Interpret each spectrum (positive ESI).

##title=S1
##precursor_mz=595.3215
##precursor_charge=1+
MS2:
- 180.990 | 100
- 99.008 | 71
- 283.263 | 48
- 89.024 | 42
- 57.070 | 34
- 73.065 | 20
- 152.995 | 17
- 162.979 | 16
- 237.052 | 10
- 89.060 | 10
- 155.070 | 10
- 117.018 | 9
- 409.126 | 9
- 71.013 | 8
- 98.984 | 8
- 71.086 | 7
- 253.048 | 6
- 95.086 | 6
Best ion formula, uncertain: C28H52O11P+. (p = 0.65). tR 312 s.
Peak assignments: 409.126: C16H26O10P+ (C12H26O lost) | 283.263: C18H35O2+ | 253.048: C8H14O7P+ | 237.052: C8H14O6P+ | 180.990: C4H6O6P+ | 162.979: C4H4O5P+ | 155.070: C8H11O3+ | 152.995: C3H6O5P+ | 117.018: C4H5O4+ | 99.008: C4H3O3+ | 98.984: H4O4P+ | 95.086: C7H11+ | 89.060: C4H9O2+ | 89.024: C3H5O3+ | 73.065: C4H9O+ | 71.086: C5H11+ | 71.013: C3H3O2+ | 57.070: C4H9+

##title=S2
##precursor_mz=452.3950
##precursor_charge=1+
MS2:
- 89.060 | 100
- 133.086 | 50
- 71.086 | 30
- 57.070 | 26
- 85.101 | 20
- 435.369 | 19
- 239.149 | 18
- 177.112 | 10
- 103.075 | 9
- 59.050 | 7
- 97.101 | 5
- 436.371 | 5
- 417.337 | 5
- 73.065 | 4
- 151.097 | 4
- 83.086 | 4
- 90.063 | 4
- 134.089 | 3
Tentatively CCCCCCCCCCCCCCOCCOCCOCCOCCOCCO or a related isomer (C24H50O6, [M+NH4]+). Likely class: Organooxygen compounds. (p = 0.55). tR 309 s.
Peak assignments: 435.369: C24H51O6+ (NH3 lost) | 239.149: C10H23O6+ | 103.075: C5H11O2+ | 97.101: C7H13+ | 85.101: C6H13+ | 73.065: C4H9O+ | 71.086: C5H11+ | 59.050: C3H7O+ | 57.070: C4H9+
Candidates for C24H50O6 [M+NH4]+, with the chance of each: CCCCCCCCCCCCCCOCCOCCOCCOCCOCCO: 0.55 | not listed: 0.45

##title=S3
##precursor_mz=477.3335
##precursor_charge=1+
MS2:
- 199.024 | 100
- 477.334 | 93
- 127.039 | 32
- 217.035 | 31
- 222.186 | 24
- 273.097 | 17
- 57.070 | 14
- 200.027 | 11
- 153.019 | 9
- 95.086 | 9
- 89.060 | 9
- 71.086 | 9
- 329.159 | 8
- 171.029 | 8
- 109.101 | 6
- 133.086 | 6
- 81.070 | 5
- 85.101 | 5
Low-mass fragments fit 109.101 C8H13+, 95.086 C7H11+, 89.060 C4H9O2+, 85.101 C6H13+, 81.070 C6H9+, 71.086 C5H11+, 57.070 C4H9+. Formula: undetermined. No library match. tR 308 s.

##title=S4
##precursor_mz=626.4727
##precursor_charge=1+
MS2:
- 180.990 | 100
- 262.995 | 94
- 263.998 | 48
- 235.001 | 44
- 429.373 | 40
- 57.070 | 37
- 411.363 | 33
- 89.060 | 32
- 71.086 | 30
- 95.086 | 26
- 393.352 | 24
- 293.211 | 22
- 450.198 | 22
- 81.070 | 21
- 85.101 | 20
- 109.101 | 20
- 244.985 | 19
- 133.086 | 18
Low-mass fragments fit 109.101 C8H13+, 95.086 C7H11+, 89.060 C4H9O2+, 85.101 C6H13+, 81.070 C6H9+, 71.086 C5H11+, 57.070 C4H9+. Often a marker: 89.060 (polyethylene glycol unit); isomers are possible. Formula: undetermined. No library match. tR 308 s.

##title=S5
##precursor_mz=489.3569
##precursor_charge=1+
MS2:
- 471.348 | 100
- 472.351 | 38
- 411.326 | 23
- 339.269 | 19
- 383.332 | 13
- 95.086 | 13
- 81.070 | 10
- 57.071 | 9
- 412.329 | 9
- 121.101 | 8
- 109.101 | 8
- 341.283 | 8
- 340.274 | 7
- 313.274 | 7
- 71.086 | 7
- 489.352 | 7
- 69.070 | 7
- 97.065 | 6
Best ion formula, uncertain: C30H49O5+. (p = 0.59). tR 310 s.
Peak assignments: 471.348: C30H47O4+ (H2O lost) | 411.326: C28H43O2+ (C2H6O3 lost) | 383.332: C27H43O+ (C3H6O4 lost) | 341.283: C24H37O+ (C6H12O4 lost) | 339.269: C24H35O+ (C6H14O4 lost) | 313.274: C19H37O3+ (C11H12O2 lost) | 121.101: C9H13+ | 109.101: C8H13+ | 97.065: C6H9O+ | 95.086: C7H11+ | 81.070: C6H9+ | 71.086: C5H11+ | 69.070: C5H9+ | 57.071: C4H9+

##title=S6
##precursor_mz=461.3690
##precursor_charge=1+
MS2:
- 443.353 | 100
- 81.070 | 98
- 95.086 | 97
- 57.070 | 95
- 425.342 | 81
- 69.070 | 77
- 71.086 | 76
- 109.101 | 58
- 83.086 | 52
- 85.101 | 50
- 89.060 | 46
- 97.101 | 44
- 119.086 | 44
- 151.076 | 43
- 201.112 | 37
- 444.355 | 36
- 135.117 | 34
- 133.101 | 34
Low-mass fragments fit 135.117 C10H15+, 133.101 C10H13+, 119.086 C9H11+, 109.101 C8H13+, 97.101 C7H13+, 95.086 C7H11+, 89.060 C4H9O2+, 85.101 C6H13+, 83.086 C6H11+, 81.070 C6H9+, 71.086 C5H11+, 69.070 C5H9+, 57.070 C4H9+. Often a marker: 89.060 (polyethylene glycol unit); isomers are possible. Formula: undetermined. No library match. tR 309 s.

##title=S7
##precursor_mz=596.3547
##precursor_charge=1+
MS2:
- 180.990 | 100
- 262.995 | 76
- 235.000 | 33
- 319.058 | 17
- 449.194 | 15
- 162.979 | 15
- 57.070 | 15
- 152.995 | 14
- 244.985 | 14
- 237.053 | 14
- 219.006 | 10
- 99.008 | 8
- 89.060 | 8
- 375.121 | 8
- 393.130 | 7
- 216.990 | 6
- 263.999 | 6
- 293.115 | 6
Likely formula C28H51O10P ([M+NH4]+, ion C28H55NO10P+). (p = 0.79). tR 309 s.
Peak assignments: 319.058: C12H16O8P+ | 293.115: C12H22O6P+ | 262.995: C8H8O8P+ | 244.985: C8H6O7P+ | 237.053: C8H14O6P+ | 235.000: C7H8O7P+ | 219.006: C7H8O6P+ | 216.990: C7H6O6P+ | 180.990: C4H6O6P+ | 162.979: C4H4O5P+ | 152.995: C3H6O5P+ | 99.008: C4H3O3+ | 89.060: C4H9O2+ | 57.070: C4H9+
Candidates for C28H51O10P [M+NH4]+, with the chance of each: CCCCOC(=O)CC(C(=O)OCCCC)P(=O)(OCCCC)C(CC(=O)OCCCC)C(=O)OCCCC (in silico): 0.16 | not listed: 0.84

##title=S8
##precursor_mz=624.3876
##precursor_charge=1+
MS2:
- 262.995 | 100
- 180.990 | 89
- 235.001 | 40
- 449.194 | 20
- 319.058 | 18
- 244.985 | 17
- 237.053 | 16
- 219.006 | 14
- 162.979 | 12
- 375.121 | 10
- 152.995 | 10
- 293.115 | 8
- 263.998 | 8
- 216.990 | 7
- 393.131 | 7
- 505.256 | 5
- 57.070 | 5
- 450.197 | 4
Best ion formula, uncertain: C30H59NO10P+. (p = 0.67). tR 308 s.
Peak assignments: 319.058: C12H16O8P+ | 293.115: C12H22O6P+ | 262.995: C8H8O8P+ | 244.985: C8H6O7P+ | 237.053: C8H14O6P+ | 235.001: C7H8O7P+ | 219.006: C7H8O6P+ | 216.990: C7H6O6P+ | 180.990: C4H6O6P+ | 162.979: C4H4O5P+ | 152.995: C3H6O5P+ | 57.070: C4H9+

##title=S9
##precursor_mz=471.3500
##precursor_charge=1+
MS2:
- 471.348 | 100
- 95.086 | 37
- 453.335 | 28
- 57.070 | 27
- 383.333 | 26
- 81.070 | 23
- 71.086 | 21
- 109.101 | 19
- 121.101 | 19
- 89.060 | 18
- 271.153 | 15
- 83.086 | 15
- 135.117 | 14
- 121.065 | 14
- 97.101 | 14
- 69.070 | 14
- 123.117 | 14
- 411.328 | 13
Losses from the precursor: C2H4O2 to 411.328. Low-mass fragments fit 135.117 C10H15+, 123.117 C9H15+, 121.101 C9H13+, 109.101 C8H13+, 97.101 C7H13+, 95.086 C7H11+, 89.060 C4H9O2+, 83.086 C6H11+, 81.070 C6H9+, 71.086 C5H11+, 69.070 C5H9+, 57.070 C4H9+. Often a marker: 89.060 (polyethylene glycol unit); isomers are possible. Formula: undetermined. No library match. tR 310 s.

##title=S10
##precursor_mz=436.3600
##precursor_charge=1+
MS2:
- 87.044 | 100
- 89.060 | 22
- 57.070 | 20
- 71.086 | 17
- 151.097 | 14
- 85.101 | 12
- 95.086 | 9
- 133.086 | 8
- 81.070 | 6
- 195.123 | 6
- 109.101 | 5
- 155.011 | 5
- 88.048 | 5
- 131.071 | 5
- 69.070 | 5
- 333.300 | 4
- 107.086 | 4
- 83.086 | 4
Likely formula C23H46O6 ([M+NH4]+, ion C23H50NO6+). (p = 0.79). tR 311 s.
Peak assignments: 333.300: C19H41O4+ (C4H9NO2 lost) | 195.123: C8H19O5+ | 151.097: C6H15O4+ | 131.071: C6H11O3+ | 109.101: C8H13+ | 107.086: C8H11+ | 95.086: C7H11+ | 87.044: C4H7O2+ | 85.101: C6H13+ | 83.086: C6H11+ | 81.070: C6H9+ | 71.086: C5H11+ | 69.070: C5H9+ | 57.070: C4H9+
Candidates for C23H46O6 [M+NH4]+, with the chance of each: 2-[2-[2-(2-tridecoxyethoxy)ethoxy]ethoxy]ethyl acetate, CCCCCCCCCCCCCOCCOCCOCCOCCOC(C)=O: 0.48 | not listed: 0.52

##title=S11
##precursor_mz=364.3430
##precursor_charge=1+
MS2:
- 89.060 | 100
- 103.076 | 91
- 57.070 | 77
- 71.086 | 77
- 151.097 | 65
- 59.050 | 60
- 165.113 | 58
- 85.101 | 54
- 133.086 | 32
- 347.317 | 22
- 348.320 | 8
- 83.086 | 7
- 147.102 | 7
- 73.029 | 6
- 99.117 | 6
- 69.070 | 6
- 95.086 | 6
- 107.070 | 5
Tentatively 1-[2-[2-(2-methoxyethoxy)ethoxy]ethoxy]tridecane, CCCCCCCCCCCCCOCCOCCOCCOC or a related isomer (C20H42O4, [M+NH4]+). Likely class: Organooxygen compounds. (p = 0.61). tR 311 s.
Peak assignments: 347.317: C20H43O4+ (NH3 lost) | 165.113: C7H17O4+ (C13H29N lost) | 151.097: C6H15O4+ | 147.102: C7H15O3+ | 107.070: C4H11O3+ | 103.076: C5H11O2+ | 99.117: C7H15+ | 95.086: C7H11+ | 85.101: C6H13+ | 83.086: C6H11+ | 73.029: C3H5O2+ | 71.086: C5H11+ | 69.070: C5H9+ | 59.050: C3H7O+ | 57.070: C4H9+
Candidates for C20H42O4 [M+NH4]+, with the chance of each: 1-[2-[2-(2-methoxyethoxy)ethoxy]ethoxy]tridecane, CCCCCCCCCCCCCOCCOCCOCCOC: 0.61 | 2-[2-(2-tetradecoxyethoxy)ethoxy]ethanol, CCCCCCCCCCCCCCOCCOCCOCCO: 0.05 | not listed: 0.34

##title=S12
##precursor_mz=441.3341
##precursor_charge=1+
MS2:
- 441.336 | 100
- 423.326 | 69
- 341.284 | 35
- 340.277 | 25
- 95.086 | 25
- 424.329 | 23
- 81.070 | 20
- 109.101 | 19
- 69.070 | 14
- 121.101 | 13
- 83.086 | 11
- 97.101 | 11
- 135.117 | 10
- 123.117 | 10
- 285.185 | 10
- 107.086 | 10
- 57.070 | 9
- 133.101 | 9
Likely formula C29H44O3 ([M+H]+, ion C29H45O3+). (p = 0.85). tR 310 s.
Peak assignments: 441.336: C29H45O3+ precursor | 423.326: C29H43O2+ (H2O lost) | 341.284: C24H37O+ (C5H8O2 lost) | 340.277: C24H36O+• | 285.185: C19H25O2+ (C10H20O lost) | 135.117: C10H15+ | 133.101: C10H13+ | 123.117: C9H15+ | 121.101: C9H13+ | 109.101: C8H13+ | 107.086: C8H11+ | 97.101: C7H13+ | 95.086: C7H11+ | 83.086: C6H11+ | 81.070: C6H9+ | 69.070: C5H9+ | 57.070: C4H9+

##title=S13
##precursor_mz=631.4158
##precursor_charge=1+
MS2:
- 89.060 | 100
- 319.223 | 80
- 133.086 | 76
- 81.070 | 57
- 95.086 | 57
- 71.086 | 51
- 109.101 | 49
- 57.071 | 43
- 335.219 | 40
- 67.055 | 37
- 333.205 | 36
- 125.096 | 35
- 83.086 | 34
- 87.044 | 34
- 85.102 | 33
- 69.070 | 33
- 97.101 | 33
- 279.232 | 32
Low-mass fragments fit 109.101 C8H13+, 97.101 C7H13+, 95.086 C7H11+, 89.060 C4H9O2+, 87.044 C4H7O2+, 85.102 C6H13+, 83.086 C6H11+, 81.070 C6H9+, 71.086 C5H11+, 69.070 C5H9+, 67.055 C5H7+, 57.071 C4H9+. Often a marker: 89.060 (polyethylene glycol unit); isomers are possible. Formula: undetermined. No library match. tR 310 s.

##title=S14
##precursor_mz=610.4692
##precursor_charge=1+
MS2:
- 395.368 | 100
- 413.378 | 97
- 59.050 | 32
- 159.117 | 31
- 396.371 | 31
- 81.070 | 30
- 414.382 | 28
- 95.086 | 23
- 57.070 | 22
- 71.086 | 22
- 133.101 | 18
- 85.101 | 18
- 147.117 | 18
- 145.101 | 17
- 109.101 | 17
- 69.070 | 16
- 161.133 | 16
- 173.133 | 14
Likely formula C35H60O7 ([M+NH4]+, ion C35H64NO7+). This ion alone may not settle the call. (p = 0.77). tR 309 s.
Peak assignments: 413.378: C29H49O+ (C6H15NO6 lost) | 173.133: C13H17+ | 161.133: C12H17+ | 159.117: C12H15+ | 147.117: C11H15+ | 145.101: C11H13+ | 133.101: C10H13+ | 109.101: C8H13+ | 95.086: C7H11+ | 85.101: C6H13+ | 81.070: C6H9+ | 71.086: C5H11+ | 69.070: C5H9+ | 59.050: C3H7O+ | 57.070: C4H9+

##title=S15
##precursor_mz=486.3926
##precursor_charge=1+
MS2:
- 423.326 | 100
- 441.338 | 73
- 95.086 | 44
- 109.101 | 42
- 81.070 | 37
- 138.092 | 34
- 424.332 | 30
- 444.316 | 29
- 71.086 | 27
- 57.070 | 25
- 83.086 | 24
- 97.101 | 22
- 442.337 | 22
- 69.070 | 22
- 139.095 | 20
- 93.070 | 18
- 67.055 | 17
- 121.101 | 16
Low-mass fragments fit 121.101 C9H13+, 109.101 C8H13+, 97.101 C7H13+, 95.086 C7H11+, 93.070 C7H9+, 83.086 C6H11+, 81.070 C6H9+, 71.086 C5H11+, 69.070 C5H9+, 67.055 C5H7+, 57.070 C4H9+. Formula candidates: C31H52NO3+ 0.30. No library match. tR 312 s.

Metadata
Sample origin: Homo sapiens
MS platform: Q Exactive
Extract: ethanol-water (9:1)
Material: feces
Method: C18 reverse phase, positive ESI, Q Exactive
Time: day 3
